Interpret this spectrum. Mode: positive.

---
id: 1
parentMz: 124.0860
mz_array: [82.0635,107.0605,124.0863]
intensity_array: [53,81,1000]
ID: [M+H]+ of C6H9N3; best candidate, uncertain: 2-amino-4,6-dimethylpyrimidine, Cc1cc(C)nc(N)n1. This scan alone may not settle the call. Retention 7.4 min.
Peaks:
  107.0605 C6H7N2+ (loss of NH3)
  124.0863 C6H10N3+ precursor
Structure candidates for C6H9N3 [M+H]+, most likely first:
  2-amino-4,6-dimethylpyrimidine, Cc1cc(C)nc(N)n1 56%
  not listed 44%

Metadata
Species: Homo sapiens
Acquired on: maXis
Method: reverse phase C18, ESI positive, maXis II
Clinical group: liver cirrhosis
Material: feces
Extract: methanol-water (1:1)
Project: twin study
